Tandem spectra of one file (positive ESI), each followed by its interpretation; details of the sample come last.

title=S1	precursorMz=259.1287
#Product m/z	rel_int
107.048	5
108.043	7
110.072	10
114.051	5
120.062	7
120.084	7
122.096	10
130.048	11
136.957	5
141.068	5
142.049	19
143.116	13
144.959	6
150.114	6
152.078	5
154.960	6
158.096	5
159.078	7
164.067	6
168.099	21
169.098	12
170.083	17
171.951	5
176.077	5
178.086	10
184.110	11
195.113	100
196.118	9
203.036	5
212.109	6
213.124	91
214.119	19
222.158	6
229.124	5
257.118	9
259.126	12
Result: The ion is C11H19N2O5+. This scan alone may not settle the call. tR 127 s.

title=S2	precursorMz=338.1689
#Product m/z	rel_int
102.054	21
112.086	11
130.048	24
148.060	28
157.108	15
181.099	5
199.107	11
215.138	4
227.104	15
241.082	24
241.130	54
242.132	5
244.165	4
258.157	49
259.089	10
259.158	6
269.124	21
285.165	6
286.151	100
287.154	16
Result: Fragments with one fitting formula: 112.086 C5H10N3+, 102.054 C4H8NO2+. tR 128 s.

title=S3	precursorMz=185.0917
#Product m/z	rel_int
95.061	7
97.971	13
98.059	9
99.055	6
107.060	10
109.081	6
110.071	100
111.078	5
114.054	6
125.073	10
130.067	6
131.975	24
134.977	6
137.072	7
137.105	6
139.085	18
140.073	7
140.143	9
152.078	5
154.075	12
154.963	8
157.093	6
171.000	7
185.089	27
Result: Ion formula probably C8H13N2O3+. Much of the strong signal is not assigned to this ion. tR 113 s.

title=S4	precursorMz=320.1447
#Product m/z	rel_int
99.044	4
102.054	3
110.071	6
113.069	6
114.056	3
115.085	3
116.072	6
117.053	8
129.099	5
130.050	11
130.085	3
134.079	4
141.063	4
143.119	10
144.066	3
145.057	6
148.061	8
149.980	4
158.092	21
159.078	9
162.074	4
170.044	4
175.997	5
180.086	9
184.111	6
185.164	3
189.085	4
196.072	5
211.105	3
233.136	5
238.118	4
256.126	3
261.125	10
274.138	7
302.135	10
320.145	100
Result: Mass differences fit CH2O2 to 274.138, C6H10O5 to 158.092. Fragments with one fitting formula: 158.092 C6H12N3O2+, 117.053 C5H9O3+, 110.071 C5H8N3+, 102.054 C4H8NO2+, 99.044 C5H7O2+. Possible markers: 110.071 (histidine immonium). tR 110 s.

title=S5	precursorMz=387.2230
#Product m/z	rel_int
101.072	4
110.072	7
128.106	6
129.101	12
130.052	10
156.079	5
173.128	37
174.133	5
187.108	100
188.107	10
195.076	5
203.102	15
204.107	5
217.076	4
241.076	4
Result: Ion formula probably C17H31N4O6+. Estimated probability 0.73. tR 124 s.
Fragment ions: 128.106 C7H14NO+; 129.101 C6H13N2O+; 130.052 C8H6N2+•; 173.128 C8H17N2O2+; 187.108 C8H15N2O3+; 195.076 C9H11N2O3+; 203.102 C8H15N2O4+
Ranked candidates for C17H30N4O6 [M+H]+: CC(C)C(NC(=O)C(N)C(C)O)C(=O)N1CCCC1C(=O)N(C)CC(=O)O (0.14); CCC(C)C(NC(=O)C(N)CO)C(=O)N1CCCC1C(=O)NC(C)C(=O)O (in silico) (0.03); CC(NC(=O)C1CCCN1C(=O)C(NC(=O)C(N)C(C)O)C(C)C)C(=O)O (in silico) (0.03); not listed (0.80)

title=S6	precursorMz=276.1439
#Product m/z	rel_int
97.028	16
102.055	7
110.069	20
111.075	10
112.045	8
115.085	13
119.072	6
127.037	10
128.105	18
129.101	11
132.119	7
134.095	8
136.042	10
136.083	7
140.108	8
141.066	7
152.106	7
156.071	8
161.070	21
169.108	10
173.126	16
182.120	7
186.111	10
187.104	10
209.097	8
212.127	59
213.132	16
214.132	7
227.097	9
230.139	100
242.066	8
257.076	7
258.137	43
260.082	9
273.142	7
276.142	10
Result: The ion is C12H22NO6+. tR 107 s.

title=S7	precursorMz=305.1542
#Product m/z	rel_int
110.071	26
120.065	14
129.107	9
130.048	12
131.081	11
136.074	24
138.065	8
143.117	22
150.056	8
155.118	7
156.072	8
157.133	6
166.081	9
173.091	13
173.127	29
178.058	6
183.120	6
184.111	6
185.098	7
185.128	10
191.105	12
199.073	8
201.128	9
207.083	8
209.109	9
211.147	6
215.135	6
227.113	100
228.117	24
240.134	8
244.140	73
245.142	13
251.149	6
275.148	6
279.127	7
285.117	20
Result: Fragments with one fitting formula: 157.133 C8H17N2O+, 143.117 C7H15N2O+, 138.065 C6H8N3O+, 131.081 C5H11N2O2+, 120.065 C4H10NO3+, 110.071 C5H8N3+. Possible markers: 110.071 (histidine immonium). tR 114 s.

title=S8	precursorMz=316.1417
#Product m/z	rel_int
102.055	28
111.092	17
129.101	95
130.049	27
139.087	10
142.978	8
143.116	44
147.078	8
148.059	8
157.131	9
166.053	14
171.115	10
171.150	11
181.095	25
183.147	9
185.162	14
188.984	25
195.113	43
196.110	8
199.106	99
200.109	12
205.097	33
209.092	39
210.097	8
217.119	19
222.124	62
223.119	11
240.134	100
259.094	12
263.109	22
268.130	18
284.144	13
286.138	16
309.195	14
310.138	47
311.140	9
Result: Fragments with one fitting formula: 139.087 C7H11N2O+, 130.049 C5H8NO3+, 102.055 C4H8NO2+. Ranked ion formulas (unconfirmed): C13H23N3O4P+ (63% of fragment height). tR 110 s.

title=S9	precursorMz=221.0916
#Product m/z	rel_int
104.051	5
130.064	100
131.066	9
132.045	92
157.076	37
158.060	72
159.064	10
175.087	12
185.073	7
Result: [M+H]+ of C11H12N2O3; best candidate, uncertain: Oxindolylalanine, NC(CC1C(=O)Nc2ccccc21)C(=O)O. This scan alone may not settle the call. Estimated probability 0.51. tR 119 s.
Fragment ions: 130.064 C9H8N+ (loss of C2H5NO3); 132.045 C8H6NO+ (loss of C3H7NO2); 157.076 C10H9N2+ (loss of CH2O2 + H2O); 158.060 C10H8NO+ (loss of CH5NO2)
Ranked candidates for C11H12N2O3 [M+H]+: Oxindolylalanine, NC(CC1C(=O)Nc2ccccc21)C(=O)O (0.51); 2-amino-3-(3-hydroxyindol-3-yl)propanoic acid, NC(CC1(O)C=Nc2ccccc21)C(=O)O (0.03); not listed (0.46)

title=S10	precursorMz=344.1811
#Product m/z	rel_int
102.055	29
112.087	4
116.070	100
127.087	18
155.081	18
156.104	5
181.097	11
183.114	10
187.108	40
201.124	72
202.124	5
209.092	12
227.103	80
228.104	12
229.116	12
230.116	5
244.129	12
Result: Ion formula probably C15H26N3O6+. tR 126 s.

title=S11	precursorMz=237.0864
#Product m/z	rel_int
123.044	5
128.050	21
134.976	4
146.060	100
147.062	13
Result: Likely formula C11H12N2O4 ([M+H]+, ion C11H13N2O4+). This scan alone may not settle the call. Estimated probability 0.76. tR 114 s.
Fragment ions: 123.044 C7H7O2+; 128.050 C9H6N+; 146.060 C9H8NO+ (loss of C2H5NO3)

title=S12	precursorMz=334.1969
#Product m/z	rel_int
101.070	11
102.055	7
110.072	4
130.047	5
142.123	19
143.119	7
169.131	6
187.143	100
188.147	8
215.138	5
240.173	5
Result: Likely formula C14H27N3O6 ([M+H]+, ion C14H28N3O6+). This scan alone may not settle the call. Estimated probability 0.87. tR 131 s.
Fragment ions: 101.070 C4H9N2O+; 102.055 C4H8NO2+; 110.072 C5H8N3+; 187.143 C9H19N2O2+; 215.138 C10H19N2O3+

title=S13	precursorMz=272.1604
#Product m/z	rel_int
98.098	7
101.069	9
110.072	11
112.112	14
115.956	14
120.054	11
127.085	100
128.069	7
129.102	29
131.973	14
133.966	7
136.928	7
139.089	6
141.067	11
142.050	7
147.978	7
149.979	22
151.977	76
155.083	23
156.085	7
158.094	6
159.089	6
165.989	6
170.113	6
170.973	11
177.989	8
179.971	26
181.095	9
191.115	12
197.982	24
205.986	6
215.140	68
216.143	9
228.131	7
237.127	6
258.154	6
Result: Ion formula probably C12H22N3O4+. This scan alone may not settle the call. tR 113 s.

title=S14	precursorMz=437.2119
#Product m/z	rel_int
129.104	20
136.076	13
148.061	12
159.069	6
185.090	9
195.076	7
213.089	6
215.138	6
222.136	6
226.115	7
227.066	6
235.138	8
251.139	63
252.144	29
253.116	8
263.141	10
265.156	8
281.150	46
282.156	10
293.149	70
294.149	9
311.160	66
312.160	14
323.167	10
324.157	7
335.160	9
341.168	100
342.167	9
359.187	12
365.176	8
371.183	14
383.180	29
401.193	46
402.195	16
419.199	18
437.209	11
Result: Mass differences fit H2O to 419.199, 3 H2O to 383.180. Fragments with one fitting formula: 148.061 C6H6N5+, 136.076 C8H10NO+. tR 118 s.

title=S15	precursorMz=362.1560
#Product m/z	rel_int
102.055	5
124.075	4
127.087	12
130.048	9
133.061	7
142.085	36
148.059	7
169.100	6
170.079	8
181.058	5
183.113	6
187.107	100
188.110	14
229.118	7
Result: [M+H]+ of C14H23N3O8; a weak lead is Asp-Val-Glu, CC(C)C(NC(=O)C(N)CC(=O)O)C(=O)NC(CCC(=O)O)C(=O)O or something close to it. Estimated probability 0.51. tR 110 s.
Fragment ions: 102.055 C4H8NO2+; 124.075 C7H10NO+; 133.061 C4H9N2O3+; 142.085 C7H12NO2+; 169.100 C13H13+; 183.113 C9H15N2O2+; 187.107 C8H15N2O3+
Ranked candidates for C14H23N3O8 [M+H]+: Asp-Val-Glu, CC(C)C(NC(=O)C(N)CC(=O)O)C(=O)NC(CCC(=O)O)C(=O)O (0.33); not listed (0.67)

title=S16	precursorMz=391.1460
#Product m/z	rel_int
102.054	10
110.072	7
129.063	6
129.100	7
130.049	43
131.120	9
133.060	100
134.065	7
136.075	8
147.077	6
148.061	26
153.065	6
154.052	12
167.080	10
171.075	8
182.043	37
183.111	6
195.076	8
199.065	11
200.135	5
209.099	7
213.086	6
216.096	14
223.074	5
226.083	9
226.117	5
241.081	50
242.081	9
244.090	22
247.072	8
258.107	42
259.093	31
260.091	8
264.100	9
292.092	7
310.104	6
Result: [M+H]+ of C14H22N4O9; a weak lead is Glu-Glu-Asn, NC(=O)CC(NC(=O)C(CCC(=O)O)NC(=O)C(N)CCC(=O)O)C(=O)O or something close to it. Estimated probability 0.51. tR 106 s.
Fragment ions: 102.054 C4H8NO2+; 130.049 C5H8NO3+; 133.060 C4H9N2O3+; 136.075 C8H10NO+; 153.065 C7H9N2O2+; 154.052 C10H6N2+•; 167.080 C8H11N2O2+; 171.075 C7H11N2O3+; 182.043 C8H8NO4+; 183.111 C9H15N2O2+; 195.076 C9H11N2O3+; 213.086 C9H13N2O4+; 226.117 C10H16N3O3+; 241.081 C10H13N2O5+; 258.107 C10H16N3O5+; 292.092 C13H14N3O5+ (loss of CH9NO4)

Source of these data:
Organism: Staphylococcus aureus
Instrument: maXis
Study design: Cutibacterium acnes and Staphylococcus aureus skin bacteria were grown alone and together in BHI medium under anaerobic conditions for several days. Culture supernatants were profiled by LC-MS/MS to find metabolites changed by coculture, alongside medium and analysis blanks.
Treatment: monoculture
Time: day 11
Material: culture supernatant
Extract: methanol-water (4:1)
Strain: JE2
Medium: BHI broth, anaerobic
Project: C.acnes and S.aureus BHI coculture
MassIVE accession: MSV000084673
